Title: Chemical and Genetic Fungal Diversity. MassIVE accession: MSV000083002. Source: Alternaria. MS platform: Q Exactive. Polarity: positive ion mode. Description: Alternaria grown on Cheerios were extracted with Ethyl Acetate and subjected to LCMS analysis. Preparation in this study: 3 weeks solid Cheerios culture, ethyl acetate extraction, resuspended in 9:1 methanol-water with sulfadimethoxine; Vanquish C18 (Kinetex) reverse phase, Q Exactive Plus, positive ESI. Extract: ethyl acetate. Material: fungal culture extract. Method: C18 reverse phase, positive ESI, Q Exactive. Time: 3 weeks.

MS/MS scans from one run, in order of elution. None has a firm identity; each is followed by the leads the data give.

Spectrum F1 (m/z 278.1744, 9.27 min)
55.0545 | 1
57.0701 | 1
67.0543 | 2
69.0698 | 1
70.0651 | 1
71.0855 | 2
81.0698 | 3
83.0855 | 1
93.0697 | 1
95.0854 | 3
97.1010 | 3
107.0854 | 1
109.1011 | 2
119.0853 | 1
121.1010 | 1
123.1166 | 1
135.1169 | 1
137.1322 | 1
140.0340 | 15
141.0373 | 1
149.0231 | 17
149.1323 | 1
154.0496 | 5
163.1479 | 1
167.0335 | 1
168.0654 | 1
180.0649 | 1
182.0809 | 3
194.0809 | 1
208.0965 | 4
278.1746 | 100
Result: C16H24NO3+; most likely C16H23NO3 as [M+H]+. No structure assigned. Estimated probability 0.87.
Ranked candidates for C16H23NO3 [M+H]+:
  Cordypyridone B, C=CC1(C)CC(C)CC(C)C1c1c(O)ccn(O)c1=O (33%)
  CC1CC(C)C2c3c(ccn(O)c3=O)OC(C)C2(C)C1 (16%)
  C=CCC1CC(C)CC(C)C1c1c(O)ccn(O)c1=O (12%)
  Hypocrellutin A, CC1CC(C)C2c3c(ccn(O)c3=O)OC(C)(C1)C2C (10%)
  other (29%)
Assigned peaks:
  55.0545 C4H7+
  57.0701 C4H9+
  67.0543 C5H7+
  69.0698 C5H9+
  71.0855 C5H11+
  81.0698 C6H9+ (loss of C10H15NO3)
  83.0855 C6H11+ (loss of C10H13NO3)
  93.0697 C7H9+ (loss of C9H15NO3)
  95.0854 C7H11+ (loss of C9H13NO3)
  97.1010 C7H13+ (loss of C9H11NO3)
  107.0854 C8H11+ (loss of C8H13NO3)
  109.1011 C8H13+ (loss of C8H11NO3)
  123.1166 C9H15+ (loss of C7H9NO3)
  135.1169 C10H15+ (loss of C6H9NO3)
  140.0340 C6H6NO3+ (loss of C10H18)
  149.0231 C8H5O3+ (loss of C8H19N)
  154.0496 C7H8NO3+ (loss of C9H16)
  163.1479 C12H19+ (loss of C4H5NO3)
  168.0654 C8H10NO3+ (loss of C8H14)
  182.0809 C9H12NO3+ (loss of C7H12)
  208.0965 C11H14NO3+ (loss of C5H10)
  278.1746 C16H24NO3+ (precursor)

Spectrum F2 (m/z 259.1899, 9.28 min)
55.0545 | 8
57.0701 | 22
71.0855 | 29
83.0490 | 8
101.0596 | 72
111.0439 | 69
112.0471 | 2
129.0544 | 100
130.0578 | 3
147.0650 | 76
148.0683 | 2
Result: [M+H]+ of C14H26O4; probably Mono(2-ethylhexyl) adipate, CCCCC(CC)COC(=O)CCCCC(=O)O or a near isomer. Estimated probability 0.83.
Ranked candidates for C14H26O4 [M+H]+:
  Mono(2-ethylhexyl) adipate, CCCCC(CC)COC(=O)CCCCC(=O)O (40%)
  Diisobutyl adipate, CC(C)COC(=O)CCCCC(=O)OCC(C)C (4%)
  other (56%)
Assigned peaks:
  55.0545 C4H7+
  57.0701 C4H9+
  71.0855 C5H11+ (loss of C9H16O4)
  83.0490 C5H7O+ (loss of C9H20O3)
  101.0596 C5H9O2+ (loss of C9H18O2)
  111.0439 C6H7O2+ (loss of C8H20O2)
  129.0544 C6H9O3+ (loss of C8H18O)
  147.0650 C6H11O4+ (loss of C8H16)

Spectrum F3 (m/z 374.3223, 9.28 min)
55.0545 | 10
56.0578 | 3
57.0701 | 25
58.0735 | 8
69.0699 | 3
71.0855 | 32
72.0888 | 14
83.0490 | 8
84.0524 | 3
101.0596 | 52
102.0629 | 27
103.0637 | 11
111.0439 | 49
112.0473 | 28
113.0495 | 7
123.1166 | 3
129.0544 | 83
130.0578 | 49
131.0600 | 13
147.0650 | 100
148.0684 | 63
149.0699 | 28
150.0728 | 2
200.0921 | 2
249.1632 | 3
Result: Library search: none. Formula: undetermined. Small ions: 147.0650 C6H11O4+, 129.0544 C6H9O3+, 111.0439 C6H7O2+, 101.0596 C5H9O2+, 83.0490 C5H7O+, 71.0855 C5H11+, 57.0701 C4H9+, 55.0545 C4H7+.

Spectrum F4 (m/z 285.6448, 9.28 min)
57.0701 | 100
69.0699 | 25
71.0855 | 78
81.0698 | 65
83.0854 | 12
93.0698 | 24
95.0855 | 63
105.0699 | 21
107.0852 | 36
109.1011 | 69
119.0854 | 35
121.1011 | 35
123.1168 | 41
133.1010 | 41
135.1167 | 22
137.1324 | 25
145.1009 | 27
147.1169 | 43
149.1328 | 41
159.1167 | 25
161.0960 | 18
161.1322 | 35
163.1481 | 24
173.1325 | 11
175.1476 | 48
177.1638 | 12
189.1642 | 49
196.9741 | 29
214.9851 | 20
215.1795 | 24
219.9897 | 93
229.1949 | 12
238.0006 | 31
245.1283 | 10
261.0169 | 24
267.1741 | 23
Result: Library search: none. Formula: undetermined. Small ions: 83.0854 C6H11+, 81.0698 C6H9+, 71.0855 C5H11+, 69.0699 C5H9+, 57.0701 C4H9+.

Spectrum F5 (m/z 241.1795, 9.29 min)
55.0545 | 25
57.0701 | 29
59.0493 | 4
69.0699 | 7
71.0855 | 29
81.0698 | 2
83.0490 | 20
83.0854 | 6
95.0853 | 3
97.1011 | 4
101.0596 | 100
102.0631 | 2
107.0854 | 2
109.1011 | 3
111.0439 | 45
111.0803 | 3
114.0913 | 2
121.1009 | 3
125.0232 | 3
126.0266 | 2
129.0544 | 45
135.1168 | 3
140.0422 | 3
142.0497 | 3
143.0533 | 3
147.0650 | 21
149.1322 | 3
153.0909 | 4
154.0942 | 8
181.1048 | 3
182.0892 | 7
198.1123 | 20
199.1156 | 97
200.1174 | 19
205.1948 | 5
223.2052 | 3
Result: [M+H-H2O]+ of C14H26O4; a weak lead is Mono(2-ethylhexyl) adipate, CCCCC(CC)COC(=O)CCCCC(=O)O or something close to it. Estimated probability 0.51.
Assigned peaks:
  55.0545 C4H7+ (loss of C10H18O3)
  57.0701 C4H9+ (loss of C10H16O3)
  59.0493 C3H7O+ (loss of C11H18O2)
  69.0699 C5H9+ (loss of C9H16O3)
  71.0855 C5H11+ (loss of C9H14O3)
  83.0490 C5H7O+ (loss of C9H18O2)
  83.0854 C6H11+ (loss of C8H14O3)
  101.0596 C5H9O2+ (loss of C9H16O)
  111.0439 C6H7O2+ (loss of C8H18O)
  129.0544 C6H9O3+ (loss of C8H16)
  153.0909 C9H13O2+ (loss of C5H12O)

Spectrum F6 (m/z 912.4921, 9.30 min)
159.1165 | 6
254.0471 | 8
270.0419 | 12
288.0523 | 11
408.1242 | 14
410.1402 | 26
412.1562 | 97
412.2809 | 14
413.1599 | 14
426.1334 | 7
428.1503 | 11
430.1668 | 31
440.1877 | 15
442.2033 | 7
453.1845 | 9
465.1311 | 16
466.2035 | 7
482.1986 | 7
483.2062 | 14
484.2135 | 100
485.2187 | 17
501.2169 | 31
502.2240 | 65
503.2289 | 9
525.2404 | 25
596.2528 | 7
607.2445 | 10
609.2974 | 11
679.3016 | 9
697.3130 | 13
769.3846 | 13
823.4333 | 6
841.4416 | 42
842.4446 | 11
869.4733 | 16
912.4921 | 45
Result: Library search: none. Formula: undetermined. Small ions: 159.1165 C12H15+.

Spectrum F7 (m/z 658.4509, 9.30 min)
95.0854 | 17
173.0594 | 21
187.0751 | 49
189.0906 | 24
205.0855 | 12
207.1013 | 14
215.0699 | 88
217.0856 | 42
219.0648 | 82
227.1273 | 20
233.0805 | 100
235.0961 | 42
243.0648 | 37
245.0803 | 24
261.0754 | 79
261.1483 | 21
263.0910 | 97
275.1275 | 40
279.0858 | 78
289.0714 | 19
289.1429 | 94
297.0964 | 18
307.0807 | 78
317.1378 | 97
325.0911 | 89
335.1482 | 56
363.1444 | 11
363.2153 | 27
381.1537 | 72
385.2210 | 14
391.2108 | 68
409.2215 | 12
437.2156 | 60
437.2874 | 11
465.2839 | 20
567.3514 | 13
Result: Best ion formula, uncertain: C35H64NO10+. Estimated probability 0.67.
Assigned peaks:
  95.0854 C7H11+
  173.0594 C11H9O2+
  187.0751 C12H11O2+
  189.0906 C12H13O2+
  205.0855 C12H13O3+
  207.1013 C12H15O3+
  215.0699 C13H11O3+
  217.0856 C13H13O3+
  219.0648 C12H11O4+
  227.1273 C12H19O4+
  233.0805 C13H13O4+
  235.0961 C13H15O4+
  243.0648 C14H11O4+
  245.0803 C14H13O4+
  261.0754 C14H13O5+
  261.1483 C16H21O3+
  263.0910 C14H15O5+
  275.1275 C16H19O4+
  279.0858 C14H15O6+
  289.0714 C15H13O6+
  289.1429 C17H21O4+
  297.0964 C14H17O7+
  307.0807 C15H15O7+
  317.1378 C18H21O5+
  325.0911 C15H17O8+
  335.1482 C18H23O6+
  385.2210 C20H33O7+
  437.2874 C25H41O6+

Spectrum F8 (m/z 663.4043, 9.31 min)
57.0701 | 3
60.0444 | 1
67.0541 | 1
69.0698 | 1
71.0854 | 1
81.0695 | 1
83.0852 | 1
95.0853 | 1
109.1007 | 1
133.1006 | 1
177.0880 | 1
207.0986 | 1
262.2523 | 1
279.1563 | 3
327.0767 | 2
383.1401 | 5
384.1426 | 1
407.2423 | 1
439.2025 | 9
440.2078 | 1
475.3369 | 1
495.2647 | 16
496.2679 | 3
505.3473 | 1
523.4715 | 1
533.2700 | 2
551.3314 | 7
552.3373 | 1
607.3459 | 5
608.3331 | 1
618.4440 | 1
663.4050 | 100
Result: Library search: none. Formula: undetermined. Small ions: 133.1006 C10H13+, 109.1007 C8H13+, 95.0853 C7H11+, 81.0695 C6H9+, 71.0854 C5H11+, 69.0698 C5H9+, 67.0541 C5H7+, 57.0701 C4H9+.

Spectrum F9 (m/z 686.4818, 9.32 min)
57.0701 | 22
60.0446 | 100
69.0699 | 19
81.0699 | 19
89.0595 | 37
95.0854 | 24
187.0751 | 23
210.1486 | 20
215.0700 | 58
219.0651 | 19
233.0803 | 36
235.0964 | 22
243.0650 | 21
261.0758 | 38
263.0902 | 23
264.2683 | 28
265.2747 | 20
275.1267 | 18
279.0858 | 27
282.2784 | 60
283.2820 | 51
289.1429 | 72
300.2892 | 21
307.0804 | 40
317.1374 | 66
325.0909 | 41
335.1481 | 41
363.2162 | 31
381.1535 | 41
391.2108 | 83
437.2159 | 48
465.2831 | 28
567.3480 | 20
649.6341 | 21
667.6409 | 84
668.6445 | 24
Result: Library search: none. Formula: undetermined. Small ions: 95.0854 C7H11+, 89.0595 C4H9O2+, 81.0699 C6H9+, 69.0699 C5H9+, 60.0446 C2H6NO+, 57.0701 C4H9+. Often a marker: 89.0595 (polyethylene glycol unit); isomers are possible.

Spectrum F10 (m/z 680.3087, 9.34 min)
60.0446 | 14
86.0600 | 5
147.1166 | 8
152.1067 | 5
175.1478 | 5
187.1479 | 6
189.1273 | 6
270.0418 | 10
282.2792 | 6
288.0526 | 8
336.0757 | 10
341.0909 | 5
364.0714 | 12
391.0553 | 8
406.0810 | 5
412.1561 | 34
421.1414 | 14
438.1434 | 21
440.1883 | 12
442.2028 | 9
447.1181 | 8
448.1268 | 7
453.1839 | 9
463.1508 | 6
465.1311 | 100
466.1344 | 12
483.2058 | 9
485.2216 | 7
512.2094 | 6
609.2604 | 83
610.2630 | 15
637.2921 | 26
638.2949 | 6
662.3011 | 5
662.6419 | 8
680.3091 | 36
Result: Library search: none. Formula: undetermined. Small ions: 147.1166 C11H15+, 86.0600 C4H8NO+, 60.0446 C2H6NO+.

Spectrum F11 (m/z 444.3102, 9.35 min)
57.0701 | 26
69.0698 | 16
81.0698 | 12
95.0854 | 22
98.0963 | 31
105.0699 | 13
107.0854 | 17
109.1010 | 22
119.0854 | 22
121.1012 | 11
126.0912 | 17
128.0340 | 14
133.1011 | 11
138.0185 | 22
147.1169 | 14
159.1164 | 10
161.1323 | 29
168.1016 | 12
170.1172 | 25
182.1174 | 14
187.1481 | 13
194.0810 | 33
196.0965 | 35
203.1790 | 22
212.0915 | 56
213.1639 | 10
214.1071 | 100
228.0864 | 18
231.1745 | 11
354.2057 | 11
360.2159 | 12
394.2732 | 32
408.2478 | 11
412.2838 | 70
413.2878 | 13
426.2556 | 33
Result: C27H42NO4+; most likely C27H41NO4 as [M+H]+. No structure assigned. Estimated probability 0.87.
Assigned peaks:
  57.0701 C4H9+
  69.0698 C5H9+
  81.0698 C6H9+
  95.0854 C7H11+
  98.0963 C6H12N+
  105.0699 C8H9+
  107.0854 C8H11+
  109.1010 C8H13+
  119.0854 C9H11+
  126.0912 C7H12NO+
  128.0340 C5H6NO3+
  133.1011 C10H13+
  138.0185 C6H4NO3+
  147.1169 C11H15+
  159.1164 C12H15+
  161.1323 C12H17+
  168.1016 C9H14NO2+
  170.1172 C9H16NO2+
  182.1174 C10H16NO2+
  187.1481 C14H19+
  194.0810 C10H12NO3+
  196.0965 C10H14NO3+
  203.1790 C15H23+
  212.0915 C10H14NO4+
  213.1639 C16H21+
  214.1071 C10H16NO4+
  231.1745 C16H23O+
  360.2159 C21H30NO4+ (loss of C6H12)
  394.2732 C26H36NO2+ (loss of CH6O2)
  412.2838 C26H38NO3+ (loss of CH4O)

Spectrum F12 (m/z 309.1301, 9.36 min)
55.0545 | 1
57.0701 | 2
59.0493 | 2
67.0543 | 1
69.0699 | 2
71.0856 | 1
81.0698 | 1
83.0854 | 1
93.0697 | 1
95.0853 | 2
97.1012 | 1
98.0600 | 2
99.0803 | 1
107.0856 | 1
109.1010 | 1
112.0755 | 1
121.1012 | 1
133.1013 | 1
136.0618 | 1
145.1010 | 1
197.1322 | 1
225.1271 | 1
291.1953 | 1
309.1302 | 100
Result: C14H22NaO6+; most likely C14H22O6 as [M+Na]+. No structure assigned. This scan alone may not settle the call. Estimated probability 0.70.
Assigned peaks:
  55.0545 C4H7+
  57.0701 C4H9+
  59.0493 C3H7O+
  67.0543 C5H7+
  69.0699 C5H9+
  71.0856 C5H11+
  81.0698 C6H9+
  83.0854 C6H11+
  93.0697 C7H9+
  95.0853 C7H11+
  97.1012 C7H13+
  99.0803 C6H11O+
  107.0856 C8H11+
  109.1010 C8H13+
  133.1013 C10H13+ (loss of C4H9NaO6)
  145.1010 C11H13+ (loss of C3H9NaO6)
  309.1302 C14H22NaO6+ (precursor)

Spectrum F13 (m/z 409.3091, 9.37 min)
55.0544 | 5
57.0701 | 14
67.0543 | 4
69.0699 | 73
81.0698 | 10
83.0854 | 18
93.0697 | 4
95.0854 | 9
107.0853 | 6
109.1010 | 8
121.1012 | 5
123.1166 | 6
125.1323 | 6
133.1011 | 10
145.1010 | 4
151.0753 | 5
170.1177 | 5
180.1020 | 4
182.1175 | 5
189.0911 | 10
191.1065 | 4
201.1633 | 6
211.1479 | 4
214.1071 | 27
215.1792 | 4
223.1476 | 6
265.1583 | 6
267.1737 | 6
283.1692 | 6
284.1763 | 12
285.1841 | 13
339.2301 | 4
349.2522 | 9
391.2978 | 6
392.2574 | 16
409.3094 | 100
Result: Best ion formula, uncertain: C28H41O2+. Estimated probability 0.77.
Assigned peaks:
  55.0544 C4H7+
  57.0701 C4H9+
  67.0543 C5H7+
  69.0699 C5H9+
  81.0698 C6H9+
  83.0854 C6H11+
  93.0697 C7H9+
  95.0854 C7H11+
  107.0853 C8H11+
  109.1010 C8H13+
  123.1166 C9H15+
  125.1323 C9H17+
  133.1011 C10H13+
  145.1010 C11H13+
  151.0753 C9H11O2+
  189.0911 C12H13O2+
  191.1065 C12H15O2+
  201.1633 C15H21+
  211.1479 C16H19+ (loss of C12H22O2)
  215.1792 C16H23+ (loss of C12H18O2)
  223.1476 C17H19+ (loss of C11H22O2)
  265.1583 C19H21O+ (loss of C9H20O)
  267.1737 C19H23O+ (loss of C9H18O)
  283.1692 C19H23O2+ (loss of C9H18)
  284.1763 C19H24O2+•
  285.1841 C19H25O2+ (loss of C9H16)
  339.2301 C23H31O2+ (loss of C5H10)
  349.2522 C25H33O+ (loss of C3H8O)
  391.2978 C28H39O+ (loss of H2O)
  409.3094 C28H41O2+ (precursor)

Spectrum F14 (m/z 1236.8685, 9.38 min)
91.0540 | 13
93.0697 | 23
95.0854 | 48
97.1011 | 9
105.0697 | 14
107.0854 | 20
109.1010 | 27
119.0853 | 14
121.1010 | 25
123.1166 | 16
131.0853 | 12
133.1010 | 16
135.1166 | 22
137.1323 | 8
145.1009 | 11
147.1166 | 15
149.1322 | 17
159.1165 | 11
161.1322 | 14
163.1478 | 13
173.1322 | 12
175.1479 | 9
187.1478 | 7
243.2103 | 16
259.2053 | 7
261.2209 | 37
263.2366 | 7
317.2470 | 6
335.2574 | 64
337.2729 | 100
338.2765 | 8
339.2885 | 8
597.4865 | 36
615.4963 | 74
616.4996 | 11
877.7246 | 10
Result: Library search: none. Formula: undetermined. Small ions: 173.1322 C13H17+, 163.1478 C12H19+, 161.1322 C12H17+, 159.1165 C12H15+, 149.1322 C11H17+, 147.1166 C11H15+, 145.1009 C11H13+, 137.1323 C10H17+, 135.1166 C10H15+, 133.1010 C10H13+, 131.0853 C10H11+, 123.1166 C9H15+, 119.0853 C9H11+, 109.1010 C8H13+, 107.0854 C8H11+, 105.0697 C8H9+, 97.1011 C7H13+, 95.0854 C7H11+, 93.0697 C7H9+, 91.0540 C7H7+.

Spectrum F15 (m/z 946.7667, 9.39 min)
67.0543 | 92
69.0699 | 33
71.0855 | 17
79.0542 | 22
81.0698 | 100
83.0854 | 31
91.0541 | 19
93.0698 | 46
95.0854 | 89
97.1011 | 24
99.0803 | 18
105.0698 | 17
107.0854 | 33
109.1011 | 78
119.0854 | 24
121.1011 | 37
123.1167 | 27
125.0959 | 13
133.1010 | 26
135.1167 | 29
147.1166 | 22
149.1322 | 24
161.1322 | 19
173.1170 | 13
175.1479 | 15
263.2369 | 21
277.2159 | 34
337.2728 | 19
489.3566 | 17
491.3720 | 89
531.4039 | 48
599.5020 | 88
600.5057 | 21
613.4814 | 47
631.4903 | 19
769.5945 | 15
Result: Best ion formula, uncertain: C57H104NO9+.
Assigned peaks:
  67.0543 C5H7+
  69.0699 C5H9+
  71.0855 C5H11+
  79.0542 C6H7+
  81.0698 C6H9+
  83.0854 C6H11+
  91.0541 C7H7+
  93.0698 C7H9+
  95.0854 C7H11+
  97.1011 C7H13+
  99.0803 C6H11O+
  105.0698 C8H9+
  107.0854 C8H11+
  109.1011 C8H13+
  119.0854 C9H11+
  123.1167 C9H15+
  125.0959 C8H13O+
  133.1010 C10H13+
  135.1167 C10H15+
  147.1166 C11H15+
  149.1322 C11H17+
  161.1322 C12H17+
  173.1170 C9H17O3+
  175.1479 C13H19+
  263.2369 C18H31O+
  277.2159 C18H29O2+
  337.2728 C21H37O3+
  489.3566 C30H49O5+
  491.3720 C30H51O5+
  531.4039 C33H55O5+
  599.5020 C39H67O4+
  613.4814 C39H65O5+
  631.4903 C39H67O6+

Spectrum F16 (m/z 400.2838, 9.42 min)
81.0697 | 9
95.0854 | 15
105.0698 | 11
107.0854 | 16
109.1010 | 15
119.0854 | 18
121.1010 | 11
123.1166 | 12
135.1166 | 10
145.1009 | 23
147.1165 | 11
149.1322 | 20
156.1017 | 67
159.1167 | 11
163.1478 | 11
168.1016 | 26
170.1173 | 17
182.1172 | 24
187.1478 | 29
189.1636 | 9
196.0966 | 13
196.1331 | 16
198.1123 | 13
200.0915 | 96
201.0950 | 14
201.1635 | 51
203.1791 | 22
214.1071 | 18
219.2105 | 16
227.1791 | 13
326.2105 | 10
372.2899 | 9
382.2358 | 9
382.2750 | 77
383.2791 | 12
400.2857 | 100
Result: C25H38NO3+; most likely C25H37NO3 as [M+H]+. No structure assigned. Estimated probability 0.92.
Ranked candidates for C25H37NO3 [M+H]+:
  CC=C(C)C1C(C)=CC2CCCC(C)C2C1C(=O)C1=C(O)C(C(C)C)N(C)C1=O (42%)
  CC=C(C)C1C(C)=CC2CCCC(C)C2C1C(O)=C1C(=O)NC(C(C)CC)C1=O (in silico) (4%)
  other (54%)
Assigned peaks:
  81.0697 C6H9+
  95.0854 C7H11+
  105.0698 C8H9+
  107.0854 C8H11+
  109.1010 C8H13+
  119.0854 C9H11+
  123.1166 C9H15+
  135.1166 C10H15+
  145.1009 C11H13+
  147.1165 C11H15+
  149.1322 C11H17+
  156.1017 C8H14NO2+
  159.1167 C12H15+
  163.1478 C12H19+
  168.1016 C9H14NO2+
  170.1173 C9H16NO2+
  182.1172 C10H16NO2+
  187.1478 C14H19+
  189.1636 C14H21+
  196.0966 C10H14NO3+
  196.1331 C11H18NO2+
  198.1123 C10H16NO3+
  201.1635 C15H21+ (loss of C10H17NO3)
  203.1791 C15H23+ (loss of C10H15NO3)
  219.2105 C16H27+ (loss of C9H11NO3)
  227.1791 C17H23+ (loss of C8H15NO3)
  326.2105 C21H28NO2+ (loss of C4H10O)
  372.2899 C24H38NO2+ (loss of CO)
  400.2857 C25H38NO3+ (precursor)
